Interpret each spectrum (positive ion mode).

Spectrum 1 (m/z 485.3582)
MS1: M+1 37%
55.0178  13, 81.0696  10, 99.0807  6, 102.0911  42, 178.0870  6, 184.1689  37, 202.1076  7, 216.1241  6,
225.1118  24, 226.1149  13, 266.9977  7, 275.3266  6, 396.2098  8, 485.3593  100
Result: C26H49N2O6+; most likely C26H48N2O6 as [M+H]+. No structure assigned. Retention 0.9 min. Collision energy 30.
Candidates for C26H48N2O6 [M+H]+, with the chance of each: CC1(C)CC(OC(=O)CCC(=O)OC2CC(C)(C)N(CCO)C(C)(C)C2)CC(C)(C)N1CCO: 18%; CCON1C(C)(C)CC(OC(=O)CCC(=O)OC2CC(C)(C)N(OCC)C(C)(C)C2)CC1(C)C: 8%; none of these: 74%
Fragment ions: 55.0178 = C3H3O+; 81.0696 = C6H9+; 99.0807 = C6H11O+; 102.0911 = C5H12NO+; 184.1689 = C11H22NO+; 202.1076 = C9H16NO4+; 225.1118 = C12H17O4+; 485.3593 = C26H49N2O6+ precursor

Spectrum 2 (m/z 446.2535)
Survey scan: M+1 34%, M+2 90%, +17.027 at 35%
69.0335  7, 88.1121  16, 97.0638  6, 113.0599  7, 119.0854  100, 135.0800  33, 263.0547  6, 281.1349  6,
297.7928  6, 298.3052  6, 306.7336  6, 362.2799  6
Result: C25H36NO6+; most likely C25H32O6 as [M+NH4]+. No structure assigned. A better scan would help confirm this. Retention 0.9 min. Collision energy 30.
Candidates for C25H32O6 [M+NH4]+, with the chance of each: Cc1ccc(C2OC(C(O)CO)C3OC(c4ccc(C)c(C)c4)OC(C)C3O2)cc1C: 12%; Cc1ccc(C2OC3COC(c4ccc(C(C)C)cc4)OC3C(C(O)CO)O2)cc1C: 8%; Cc1ccc(C2OCC3OC(c4ccc(C(C)C)cc4)OC(C(O)CO)C3O2)cc1C: 5%; none of these: 75%
Fragment ions: 69.0335 = C4H5O+; 97.0638 = C6H9O+; 113.0599 = C6H9O2+; 119.0854 = C9H11+; 135.0800 = C9H11O+; 263.0547 = C13H11O6+

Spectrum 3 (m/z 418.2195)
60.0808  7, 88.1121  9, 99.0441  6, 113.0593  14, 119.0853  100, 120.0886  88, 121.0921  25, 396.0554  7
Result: Small ions: 119.0853 C9H11+, 113.0593 C6H9O2+, 99.0441 C5H7O2+, 88.1121 C5H14N+, 60.0808 C3H10N+. The spectrum may be mixed. Retention 0.9 min. Collision energy 30.

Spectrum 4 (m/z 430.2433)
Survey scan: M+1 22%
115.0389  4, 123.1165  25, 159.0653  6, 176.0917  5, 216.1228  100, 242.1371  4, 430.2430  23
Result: [M+H]+ of C21H35NO8, probably COC(=O)CCC(=O)OCCN1C(C)(C)CC(OC(=O)CCC(=O)OC)CC1(C)C. Retention 0.9 min. Collision energy 30.
Candidates for C21H35NO8 [M+H]+, with the chance of each: COC(=O)CCC(=O)OCCN1C(C)(C)CC(OC(=O)CCC(=O)OC)CC1(C)C: 78%; none of these: 22%
Fragment ions: 123.1165 = C9H15+; 159.0653 = C7H11O4+ (*CCOC(=O)CCC(=O)OC); 176.0917 = C7H14NO4+; 216.1228 = C10H18NO4+; 430.2430 = C21H36NO8+ precursor

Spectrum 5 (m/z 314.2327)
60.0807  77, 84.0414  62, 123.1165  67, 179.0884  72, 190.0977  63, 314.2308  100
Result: Tentative composition C17H32NO4+. A better scan would help confirm this. The spectrum may be mixed. Retention 0.9 min. Collision energy 30.

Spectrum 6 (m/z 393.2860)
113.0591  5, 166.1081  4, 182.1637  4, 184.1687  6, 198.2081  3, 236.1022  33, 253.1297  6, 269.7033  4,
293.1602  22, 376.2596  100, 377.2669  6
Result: Composition C21H37N4O3+; not identified further. A better scan would help confirm this. The spectrum may be mixed. Retention 0.9 min. Collision energy 30.
Fragment ions: 113.0591 = C6H9O2+; 184.1687 = C11H22NO+; 236.1022 = C11H14N3O3+; 253.1297 = C11H17N4O3+; 293.1602 = C14H21N4O3+; 376.2596 = C21H34N3O3+ (loss of NH3)

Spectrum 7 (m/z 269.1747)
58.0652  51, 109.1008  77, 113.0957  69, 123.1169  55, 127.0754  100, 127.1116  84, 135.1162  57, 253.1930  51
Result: Tentative composition C15H25O4+. The spectrum may be mixed. Retention 0.9 min. Collision energy 30.
Fragment ions: 109.1008 = C8H13+; 113.0957 = C7H13O+; 123.1169 = C9H15+; 127.0754 = C7H11O2+; 127.1116 = C8H15O+; 135.1162 = C10H15+

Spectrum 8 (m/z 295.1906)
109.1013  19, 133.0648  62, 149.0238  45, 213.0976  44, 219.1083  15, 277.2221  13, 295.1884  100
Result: Tentative composition C17H27O4+. This spectrum alone may not be enough to confirm it. The spectrum may be mixed. Retention 0.9 min. Collision energy 30.
Fragment ions: 109.1013 = C8H13+; 133.0648 = C9H9O+; 149.0238 = C8H5O3+; 295.1884 = C17H27O4+ precursor

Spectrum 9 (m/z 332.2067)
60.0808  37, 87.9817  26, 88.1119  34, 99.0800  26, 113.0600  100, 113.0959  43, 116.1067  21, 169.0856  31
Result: Tentative composition C16H30NO6+. The spectrum may be mixed. Retention 0.9 min. Collision energy 30.
Fragment ions: 99.0800 = C6H11O+; 113.0600 = C6H9O2+; 113.0959 = C7H13O+; 169.0856 = C9H13O3+

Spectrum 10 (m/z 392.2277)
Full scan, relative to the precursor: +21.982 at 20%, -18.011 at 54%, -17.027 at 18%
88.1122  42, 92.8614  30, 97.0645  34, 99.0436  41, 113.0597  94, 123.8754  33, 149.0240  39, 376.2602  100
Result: Tentative composition C18H34NO8+. This spectrum alone may not be enough to confirm it. Retention 0.9 min. Collision energy 30.
Fragment ions: 97.0645 = C6H9O+; 99.0436 = C5H7O2+; 113.0597 = C6H9O2+; 149.0240 = C8H5O3+

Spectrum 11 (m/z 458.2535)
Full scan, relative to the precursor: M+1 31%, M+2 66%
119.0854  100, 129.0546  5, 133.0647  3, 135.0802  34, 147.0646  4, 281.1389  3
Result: Formula candidates: C26H36NO6+ (89% of fragment height). Under C26H36NO6+: peaks explained: 135.0802 C9H11O+, 129.0546 C6H9O3+, 119.0854 C9H11+. Retention 0.9 min. Collision energy 30.

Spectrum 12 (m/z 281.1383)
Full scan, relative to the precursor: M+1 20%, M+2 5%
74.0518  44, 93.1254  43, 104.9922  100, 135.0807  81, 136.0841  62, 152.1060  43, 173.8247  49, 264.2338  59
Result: Tentative composition C15H21O5+. A better scan would help confirm this. Much of the strong signal is not assigned to this ion. Retention 0.9 min. Collision energy 30.

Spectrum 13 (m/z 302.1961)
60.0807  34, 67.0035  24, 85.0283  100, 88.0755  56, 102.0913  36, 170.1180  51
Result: Tentative composition C15H28NO5+. The spectrum may be mixed. Retention 0.9 min. Collision energy 30.
Fragment ions: 60.0807 = C3H10N+; 85.0283 = C4H5O2+; 88.0755 = C4H10NO+; 102.0913 = C5H12NO+; 170.1180 = C9H16NO2+

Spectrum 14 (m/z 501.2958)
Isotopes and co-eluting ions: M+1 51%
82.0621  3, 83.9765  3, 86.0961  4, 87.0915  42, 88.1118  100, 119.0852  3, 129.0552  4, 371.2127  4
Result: Formula candidates: C28H41N2O6+ (65% of fragment height). Under C28H41N2O6+: peaks explained: 129.0552 C6H9O3+, 88.1118 C5H14N+, 87.0915 C4H11N2+. Retention 0.9 min. Collision energy 30.

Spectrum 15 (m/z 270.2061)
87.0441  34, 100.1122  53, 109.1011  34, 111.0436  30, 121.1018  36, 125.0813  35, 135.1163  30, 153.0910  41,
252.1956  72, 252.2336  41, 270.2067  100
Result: Tentative composition C15H28NO3+. The spectrum may be mixed. Retention 0.9 min. Collision energy 30.
Fragment ions: 87.0441 = C4H7O2+; 100.1122 = C6H14N+; 109.1011 = C8H13+; 111.0436 = C6H7O2+; 121.1018 = C9H13+; 135.1163 = C10H15+; 153.0910 = C9H13O2+; 252.1956 = C15H26NO2+ (loss of H2O); 270.2067 = C15H28NO3+ precursor

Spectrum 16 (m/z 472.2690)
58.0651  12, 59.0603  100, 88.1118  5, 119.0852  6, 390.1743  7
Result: Small ions: 119.0852 C9H11+, 59.0603 C2H7N2+, 58.0651 C3H8N+. Retention 0.9 min. Collision energy 30.

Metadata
Organism: Caenorhabditis elegans
MS platform: Thermo Orbitrap ID-X Tribrid
Genotype: wild type
Medium: NGM plates with OP50, 51 mM NaCl
Material: whole worms (day 1 adults)
Time: day 1 adult
Method: positive mode lipidomics, C18
Run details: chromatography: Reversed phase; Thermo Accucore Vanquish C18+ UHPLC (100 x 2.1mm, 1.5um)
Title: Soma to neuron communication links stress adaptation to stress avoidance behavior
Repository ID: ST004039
